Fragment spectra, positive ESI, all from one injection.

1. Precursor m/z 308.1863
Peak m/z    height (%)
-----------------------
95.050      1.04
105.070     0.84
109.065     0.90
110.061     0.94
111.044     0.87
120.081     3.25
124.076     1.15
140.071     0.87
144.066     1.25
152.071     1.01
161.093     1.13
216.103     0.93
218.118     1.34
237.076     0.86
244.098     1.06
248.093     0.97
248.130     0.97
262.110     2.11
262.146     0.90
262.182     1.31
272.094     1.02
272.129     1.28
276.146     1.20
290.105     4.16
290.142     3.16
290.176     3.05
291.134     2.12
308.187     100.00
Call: Best ion formula, uncertain: C17H26NO4+. This scan alone may not settle the call. Estimated probability 0.79. It comes off at 3.1 min.
Fragment ions: 308.187 = precursor; 290.176 = C17H24NO3+; 218.118 = C13H16NO2+; 152.071 = C8H10NO2+; 144.066 = C6H10NO3+; 140.071 = C7H10NO2+; 124.076 = C7H10NO+; 120.081 = C8H10N+; 111.044 = C6H7O2+; 110.061 = C6H8NO+; 109.065 = C7H9O+; 105.070 = C8H9+; 95.050 = C6H7O+

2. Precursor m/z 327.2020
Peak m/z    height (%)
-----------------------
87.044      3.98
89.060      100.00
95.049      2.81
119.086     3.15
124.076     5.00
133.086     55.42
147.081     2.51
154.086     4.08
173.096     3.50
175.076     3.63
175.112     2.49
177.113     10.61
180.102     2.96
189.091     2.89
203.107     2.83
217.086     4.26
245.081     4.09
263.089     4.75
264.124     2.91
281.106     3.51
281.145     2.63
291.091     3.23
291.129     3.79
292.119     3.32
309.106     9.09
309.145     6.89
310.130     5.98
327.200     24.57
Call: Tentatively heptaethylene glycol, OCCOCCOCCOCCOCCOCCOCCO or a related isomer (C14H30O8, [M+H]+). Estimated probability 0.69. It comes off at 2.9 min.
Candidates for C14H30O8 [M+H]+, with the chance of each: heptaethylene glycol, OCCOCCOCCOCCOCCOCCOCCO: 14%; other: 86%
Fragment ions: 327.200 = precursor; 177.113 = C8H17O4+; 133.086 = C6H13O3+; 89.060 = C4H9O2+

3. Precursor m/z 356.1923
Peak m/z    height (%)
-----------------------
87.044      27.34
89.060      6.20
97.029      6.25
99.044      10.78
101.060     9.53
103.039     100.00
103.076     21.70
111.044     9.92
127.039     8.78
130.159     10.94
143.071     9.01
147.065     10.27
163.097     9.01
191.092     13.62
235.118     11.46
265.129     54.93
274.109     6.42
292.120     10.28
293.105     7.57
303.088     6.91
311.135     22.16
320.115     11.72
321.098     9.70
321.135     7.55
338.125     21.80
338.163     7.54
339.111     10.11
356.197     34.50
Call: C14H30NO9+; most likely C14H26O9 as [M+NH4]+. No structure assigned. Class: Carboxylic acids and derivatives. Estimated probability 0.80. It comes off at 3.1 min.
Candidates for C14H26O9 [M+NH4]+, with the chance of each: CCOC(=O)COCCOCCOCCOCCOCC(=O)O: 21%; other: 79%
Fragment ions: 311.135 = C12H23O9+; 265.129 = C11H21O7+; 235.118 = C10H19O6+; 191.092 = C8H15O5+; 163.097 = C7H15O4+; 147.065 = C6H11O4+; 143.071 = C7H11O3+; 127.039 = C6H7O3+; 111.044 = C6H7O2+; 103.076 = C5H11O2+; 103.039 = C4H7O3+; 101.060 = C5H9O2+; 99.044 = C5H7O2+; 97.029 = C5H5O2+; 89.060 = C4H9O2+; 87.044 = C4H7O2+

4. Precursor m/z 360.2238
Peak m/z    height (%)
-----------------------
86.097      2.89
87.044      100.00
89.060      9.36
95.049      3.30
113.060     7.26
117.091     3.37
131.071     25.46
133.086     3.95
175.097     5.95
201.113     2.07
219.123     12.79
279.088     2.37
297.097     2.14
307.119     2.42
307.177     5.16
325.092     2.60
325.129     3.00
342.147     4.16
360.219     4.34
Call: Best ion formula, uncertain: C14H34NO9+. Another ion of the same compound would help confirm this. Estimated probability 0.79. It comes off at 3.0 min.
Fragment ions: 307.177 = C14H27O7+; 175.097 = C8H15O4+; 131.071 = C6H11O3+; 113.060 = C6H9O2+; 89.060 = C4H9O2+; 87.044 = C4H7O2+

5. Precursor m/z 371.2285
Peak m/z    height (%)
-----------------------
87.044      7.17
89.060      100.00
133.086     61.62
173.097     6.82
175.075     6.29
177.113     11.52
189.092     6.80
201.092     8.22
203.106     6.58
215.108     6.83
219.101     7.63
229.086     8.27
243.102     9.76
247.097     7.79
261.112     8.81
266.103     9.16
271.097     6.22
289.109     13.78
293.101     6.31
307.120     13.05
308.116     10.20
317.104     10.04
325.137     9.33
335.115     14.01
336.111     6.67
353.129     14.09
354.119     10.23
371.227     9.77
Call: Tentatively Octaethylene glycol, OCCOCCOCCOCCOCCOCCOCCOCCO (C16H34O9, [M+H]+). Estimated probability 0.62. It comes off at 3.2 min.
Candidates for C16H34O9 [M+H]+, with the chance of each: Octaethylene glycol, OCCOCCOCCOCCOCCOCCOCCOCCO: 62%; other: 38%
Fragment ions: 371.227 = precursor; 203.106 = C13H15O2+; 201.092 = C13H13O2+; 189.092 = C12H13O2+; 177.113 = C8H17O4+; 175.075 = C11H11O2+; 173.097 = C12H13O+; 133.086 = C6H13O3+; 89.060 = C4H9O2+; 87.044 = C4H7O2+

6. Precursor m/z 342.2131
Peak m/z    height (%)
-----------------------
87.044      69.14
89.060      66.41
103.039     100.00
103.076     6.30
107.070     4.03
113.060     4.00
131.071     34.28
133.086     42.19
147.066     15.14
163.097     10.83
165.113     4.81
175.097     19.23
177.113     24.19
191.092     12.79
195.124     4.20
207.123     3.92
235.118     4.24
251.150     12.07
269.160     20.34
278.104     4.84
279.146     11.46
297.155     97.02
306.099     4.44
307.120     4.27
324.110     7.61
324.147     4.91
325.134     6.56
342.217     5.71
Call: Tentatively CCOC(=O)COCCOCCOCCOCCOCCO or a related isomer (C14H28O8, [M+NH4]+). Estimated probability 0.51. It comes off at 3.0 min.
Candidates for C14H28O8 [M+NH4]+, with the chance of each: CCOC(=O)COCCOCCOCCOCCOCCO: 42%; other: 58%
Fragment ions: 297.155 = C12H25O8+; 269.160 = C11H25O7+; 251.150 = C11H23O6+; 195.124 = C8H19O5+; 177.113 = C8H17O4+; 175.097 = C8H15O4+; 165.113 = C7H17O4+; 163.097 = C7H15O4+; 147.066 = C6H11O4+; 133.086 = C6H13O3+; 131.071 = C6H11O3+; 107.070 = C4H11O3+; 103.076 = C5H11O2+; 103.039 = C4H7O3+; 89.060 = C4H9O2+; 87.044 = C4H7O2+

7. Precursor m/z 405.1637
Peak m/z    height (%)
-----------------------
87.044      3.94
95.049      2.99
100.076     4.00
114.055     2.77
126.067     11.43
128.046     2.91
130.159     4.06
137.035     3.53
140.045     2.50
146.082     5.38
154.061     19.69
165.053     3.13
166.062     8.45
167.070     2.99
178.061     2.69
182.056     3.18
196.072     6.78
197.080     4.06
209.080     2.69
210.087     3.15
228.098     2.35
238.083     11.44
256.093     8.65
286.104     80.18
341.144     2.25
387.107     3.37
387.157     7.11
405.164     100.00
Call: Fragments with one fitting formula: 154.061 C6H8N3O2+, 146.082 C6H12NO3+, 130.159 C8H20N+, 126.067 C5H8N3O+. It comes off at 3.1 min.

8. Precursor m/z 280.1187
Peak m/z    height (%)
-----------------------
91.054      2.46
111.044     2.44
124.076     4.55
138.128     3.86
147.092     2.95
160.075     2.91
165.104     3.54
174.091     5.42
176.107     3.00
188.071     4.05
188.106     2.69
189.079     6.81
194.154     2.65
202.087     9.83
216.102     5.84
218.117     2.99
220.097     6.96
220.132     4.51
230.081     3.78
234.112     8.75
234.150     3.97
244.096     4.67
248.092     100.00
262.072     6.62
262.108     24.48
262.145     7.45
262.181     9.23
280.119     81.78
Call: Composition C14H18NO5+; not identified further. This scan alone may not settle the call. Estimated probability 0.97. It comes off at 3.1 min.
Fragment ions: 280.119 = precursor; 262.108 = C14H16NO4+; 248.092 = C13H14NO4+; 244.096 = C14H14NO3+; 234.112 = C13H16NO3+; 220.097 = C12H14NO3+; 216.102 = C13H14NO2+; 202.087 = C12H12NO2+; 188.071 = C11H10NO2+; 174.091 = C11H12NO+; 124.076 = C7H10NO+

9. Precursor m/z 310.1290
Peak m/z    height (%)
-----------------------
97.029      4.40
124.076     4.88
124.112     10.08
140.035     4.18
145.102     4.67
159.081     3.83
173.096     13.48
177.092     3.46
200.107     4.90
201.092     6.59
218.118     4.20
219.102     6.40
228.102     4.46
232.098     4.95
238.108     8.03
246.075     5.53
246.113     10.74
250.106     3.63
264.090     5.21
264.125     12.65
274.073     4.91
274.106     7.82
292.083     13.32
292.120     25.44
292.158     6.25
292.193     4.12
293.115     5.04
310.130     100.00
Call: Composition C15H20NO6+; not identified further. Estimated probability 0.90. It comes off at 2.9 min.
Fragment ions: 310.130 = precursor; 264.125 = C14H18NO4+; 246.113 = C14H16NO3+; 238.108 = C12H16NO4+; 232.098 = C13H14NO3+; 228.102 = C14H14NO2+; 219.102 = C13H15O3+; 218.118 = C13H16NO2+; 201.092 = C13H13O2+; 200.107 = C13H14NO+; 177.092 = C11H13O2+; 173.096 = C12H13O+; 159.081 = C11H11O+; 145.102 = C11H13+; 140.035 = C6H6NO3+; 124.112 = C8H14N+; 124.076 = C7H10NO+; 97.029 = C5H5O2+

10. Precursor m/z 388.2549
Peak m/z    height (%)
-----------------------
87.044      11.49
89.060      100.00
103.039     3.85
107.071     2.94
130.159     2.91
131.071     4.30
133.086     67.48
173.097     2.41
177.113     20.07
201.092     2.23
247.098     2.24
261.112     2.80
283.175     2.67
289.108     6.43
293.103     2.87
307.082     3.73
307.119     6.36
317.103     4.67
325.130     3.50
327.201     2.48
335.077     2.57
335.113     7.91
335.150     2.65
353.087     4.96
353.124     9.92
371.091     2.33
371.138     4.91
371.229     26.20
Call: Tentatively Octaethylene glycol, OCCOCCOCCOCCOCCOCCOCCOCCO (C16H34O9, [M+NH4]+). Estimated probability 0.60. It comes off at 3.1 min.
Candidates for C16H34O9 [M+NH4]+, with the chance of each: Octaethylene glycol, OCCOCCOCCOCCOCCOCCOCCOCCO: 60%; other: 40%
Fragment ions: 371.229 = C16H35O9+; 177.113 = C8H17O4+; 133.086 = C6H13O3+; 131.071 = C6H11O3+; 89.060 = C4H9O2+; 87.044 = C4H7O2+

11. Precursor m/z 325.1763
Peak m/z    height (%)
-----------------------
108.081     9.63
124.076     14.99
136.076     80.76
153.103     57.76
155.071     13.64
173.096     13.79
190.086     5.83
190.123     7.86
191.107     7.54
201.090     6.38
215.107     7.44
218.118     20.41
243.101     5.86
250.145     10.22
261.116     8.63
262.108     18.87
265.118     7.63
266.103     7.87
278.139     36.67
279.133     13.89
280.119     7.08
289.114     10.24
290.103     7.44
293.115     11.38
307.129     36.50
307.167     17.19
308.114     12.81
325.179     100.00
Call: Mass differences fit H2O to 307.167, C2H6O to 279.133, C2H5NO2 to 250.145. Candidate ion formulas, none certain: C16H25N2O5+, score 0.86. Top candidate: [M+H]+ of C16H24N2O5. Assuming C16H25N2O5+: peaks explained: 307.167 C16H23N2O4+, 280.119 C14H18NO5+, 278.139 C15H20NO4+, 266.103 C13H16NO5+, 265.118 C13H17N2O4+, 262.108 C14H16NO4+, 250.145 C14H20NO3+, 218.118 C13H16NO2+, 215.107 C14H15O2+, 191.107 C12H15O2+, 190.123 C12H16NO+, 190.086 C11H12NO2+, 173.096 C12H13O+, 155.071 C8H11O3+, 153.103 C8H13N2O+, 136.076 C8H10NO+, 124.076 C7H10NO+, 108.081 C7H10N+. It comes off at 3.2 min.

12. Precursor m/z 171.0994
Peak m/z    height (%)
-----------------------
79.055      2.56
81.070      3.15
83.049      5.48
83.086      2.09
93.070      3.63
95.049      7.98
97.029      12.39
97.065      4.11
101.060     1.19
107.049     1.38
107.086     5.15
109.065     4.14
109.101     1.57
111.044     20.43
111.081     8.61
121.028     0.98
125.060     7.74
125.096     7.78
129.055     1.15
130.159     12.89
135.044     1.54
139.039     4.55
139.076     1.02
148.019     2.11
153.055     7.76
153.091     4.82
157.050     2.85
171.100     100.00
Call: Composition C7H16NaO3+; not identified further. Another ion of the same compound would help confirm this. It comes off at 3.1 min.

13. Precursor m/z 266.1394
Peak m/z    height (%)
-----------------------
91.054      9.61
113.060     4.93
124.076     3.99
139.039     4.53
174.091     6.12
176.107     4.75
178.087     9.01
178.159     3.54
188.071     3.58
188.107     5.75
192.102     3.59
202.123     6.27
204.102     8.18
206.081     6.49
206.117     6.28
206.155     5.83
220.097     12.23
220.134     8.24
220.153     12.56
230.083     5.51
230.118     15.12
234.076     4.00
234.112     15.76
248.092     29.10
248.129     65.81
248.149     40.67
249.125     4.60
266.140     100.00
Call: Probably not a sample metabolite as such: calcium adduct ion, CaC11H25NO2Na+. Estimated probability 0.53. It comes off at 3.2 min.

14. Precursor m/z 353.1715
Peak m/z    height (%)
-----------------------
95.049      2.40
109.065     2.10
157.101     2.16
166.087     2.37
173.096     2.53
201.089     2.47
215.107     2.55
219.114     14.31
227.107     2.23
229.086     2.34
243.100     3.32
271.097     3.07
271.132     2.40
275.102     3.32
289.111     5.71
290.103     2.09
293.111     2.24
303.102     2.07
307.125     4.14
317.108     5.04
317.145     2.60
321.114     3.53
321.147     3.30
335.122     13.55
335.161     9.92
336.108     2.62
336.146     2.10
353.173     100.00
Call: Mass differences fit H2O to 335.161. Fragments with one fitting formula: 166.087 C9H12NO2+, 157.101 C12H13+, 109.065 C7H9O+, 95.049 C6H7O+. It comes off at 3.2 min.

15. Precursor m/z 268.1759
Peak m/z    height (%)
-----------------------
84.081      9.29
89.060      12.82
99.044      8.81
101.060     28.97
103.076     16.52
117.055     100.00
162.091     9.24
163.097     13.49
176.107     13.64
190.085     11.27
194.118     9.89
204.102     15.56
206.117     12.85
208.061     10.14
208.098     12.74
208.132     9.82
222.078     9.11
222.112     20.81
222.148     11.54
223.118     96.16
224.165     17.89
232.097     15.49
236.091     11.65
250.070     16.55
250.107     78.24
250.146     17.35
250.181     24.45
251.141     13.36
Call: Composition C11H26NO6+; not identified further. This scan alone may not settle the call. It comes off at 2.8 min.

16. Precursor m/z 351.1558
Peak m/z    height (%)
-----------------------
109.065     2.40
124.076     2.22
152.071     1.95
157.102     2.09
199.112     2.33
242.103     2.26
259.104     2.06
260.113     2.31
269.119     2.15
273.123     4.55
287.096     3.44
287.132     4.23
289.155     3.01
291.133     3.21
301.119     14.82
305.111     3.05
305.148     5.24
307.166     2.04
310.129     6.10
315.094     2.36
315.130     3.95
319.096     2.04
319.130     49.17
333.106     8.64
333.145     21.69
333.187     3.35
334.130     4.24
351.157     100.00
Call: Best ion formula, uncertain: C17H23N2O6+. Estimated probability 0.85. It comes off at 3.0 min.
Fragment ions: 351.157 = precursor; 334.130 = C17H20NO6+; 333.145 = C17H21N2O5+; 319.130 = C16H19N2O5+; 310.129 = C15H20NO6+; 307.166 = C16H23N2O4+; 301.119 = C16H17N2O4+; 289.155 = C16H21N2O3+; 260.113 = C11H18NO6+; 242.103 = C11H16NO5+; 199.112 = C14H15O+; 157.102 = C12H13+; 124.076 = C7H10NO+; 109.065 = C7H9O+

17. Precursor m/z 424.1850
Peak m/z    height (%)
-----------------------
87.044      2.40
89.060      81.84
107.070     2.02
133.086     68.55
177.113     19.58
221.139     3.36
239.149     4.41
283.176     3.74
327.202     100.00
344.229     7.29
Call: Tentatively O=S(=O)(O)OCCOCCOCCOCCOCCOCCOCCO (C14H30O11S, [M+NH4]+). Estimated probability 0.69. It comes off at 2.8 min.
Candidates for C14H30O11S [M+NH4]+, with the chance of each: O=S(=O)(O)OCCOCCOCCOCCOCCOCCOCCO: 69%; other: 31%
Fragment ions: 327.202 = C14H31O8+; 239.149 = C10H23O6+; 177.113 = C8H17O4+; 133.086 = C6H13O3+; 89.060 = C4H9O2+

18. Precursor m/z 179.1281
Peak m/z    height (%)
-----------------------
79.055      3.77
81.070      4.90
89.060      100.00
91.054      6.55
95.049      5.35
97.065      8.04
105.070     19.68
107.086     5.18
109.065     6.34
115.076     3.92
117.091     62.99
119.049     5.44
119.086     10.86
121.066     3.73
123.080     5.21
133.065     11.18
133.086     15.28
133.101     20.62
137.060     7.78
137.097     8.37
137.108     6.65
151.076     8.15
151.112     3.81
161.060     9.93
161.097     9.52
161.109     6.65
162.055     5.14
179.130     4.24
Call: Tentatively 2-[2-(2-Ethoxyethoxy)ethoxy]ethanol, CCOCCOCCOCCO or a related isomer (C8H18O4, [M+H]+). Class: Organooxygen compounds. Estimated probability 0.55. It comes off at 3.0 min.
Candidates for C8H18O4 [M+H]+, with the chance of each: 2-[2-(2-Ethoxyethoxy)ethoxy]ethanol, CCOCCOCCOCCO: 27%; other: 73%
Fragment ions: 179.130 = precursor; 133.086 = C6H13O3+; 117.091 = C6H13O2+; 109.065 = C7H9O+; 107.086 = C8H11+; 97.065 = C6H9O+; 95.049 = C6H7O+; 91.054 = C7H7+; 89.060 = C4H9O2+; 81.070 = C6H9+

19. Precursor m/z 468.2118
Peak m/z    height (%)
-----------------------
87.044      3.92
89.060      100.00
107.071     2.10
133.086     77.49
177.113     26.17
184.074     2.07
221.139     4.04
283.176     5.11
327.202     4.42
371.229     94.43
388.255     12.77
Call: Tentatively O=S(=O)(O)OCCOCCOCCOCCOCCOCCOCCOCCO (C16H34O12S, [M+NH4]+). Estimated probability 0.66. It comes off at 3.2 min.
Candidates for C16H34O12S [M+NH4]+, with the chance of each: O=S(=O)(O)OCCOCCOCCOCCOCCOCCOCCOCCO: 66%; other: 34%
Fragment ions: 371.229 = C16H35O9+; 327.202 = C14H31O8+; 283.176 = C12H27O7+; 221.139 = C10H21O5+; 177.113 = C8H17O4+; 133.086 = C6H13O3+; 89.060 = C4H9O2+

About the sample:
Source given for the study: environmental samples
Mass spectrometer: Q Exactive
Study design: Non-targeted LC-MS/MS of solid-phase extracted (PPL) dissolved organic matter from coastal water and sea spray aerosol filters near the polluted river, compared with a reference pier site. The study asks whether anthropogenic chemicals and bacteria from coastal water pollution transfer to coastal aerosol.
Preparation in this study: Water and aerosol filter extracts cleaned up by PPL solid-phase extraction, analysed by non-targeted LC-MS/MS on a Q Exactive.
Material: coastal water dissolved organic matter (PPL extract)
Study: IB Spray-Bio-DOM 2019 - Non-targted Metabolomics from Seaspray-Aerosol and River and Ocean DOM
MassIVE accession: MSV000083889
